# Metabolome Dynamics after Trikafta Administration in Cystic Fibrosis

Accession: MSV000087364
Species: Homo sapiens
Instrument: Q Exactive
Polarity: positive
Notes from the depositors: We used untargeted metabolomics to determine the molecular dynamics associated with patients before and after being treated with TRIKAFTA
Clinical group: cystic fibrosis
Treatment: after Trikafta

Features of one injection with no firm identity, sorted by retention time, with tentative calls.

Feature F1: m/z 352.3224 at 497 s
strong (>30%): 67.055 [C5H7+] 69.070 [C5H9+] 81.070 [C6H9+] 95.086 [C7H11+] 109.102 [C8H13+] 335.295 [C22H39O2+ loss of NH3] 352.321 [C22H42NO2+ precursor]
medium (5-30%): 55.055 [C4H7+] 83.086 [C6H11+] 123.117 [C9H15+]
Which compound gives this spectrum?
Tentatively the lipid FA 22:3 (C22H38O2, [M+NH4]+).

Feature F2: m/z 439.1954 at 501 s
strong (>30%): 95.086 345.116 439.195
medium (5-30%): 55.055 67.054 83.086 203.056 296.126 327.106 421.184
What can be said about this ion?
Precursor loses H2O to 421.184. Fragments with one fitting formula: 95.086 C7H11+, 83.086 C6H11+, 67.054 C5H7+, 55.055 C4H7+. Formula candidates: C21H28N4NaO5+ (88% of fragment height).

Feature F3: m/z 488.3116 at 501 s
strong (>30%): 445.268 [C21H43NaO6P+ loss of C2H5N] 488.311 [C23H48NNaO6P+ precursor]
medium (5-30%): 120.967 176.992 [C3H7NaO5P+] 195.003 [C3H9NaO6P+] 427.256
weak (<5%): 145.998 [C2H6NNaO3P+] 174.217 210.909
Best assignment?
Probably LPE O-18:1, C23H48NO6P, as [M+Na]+.
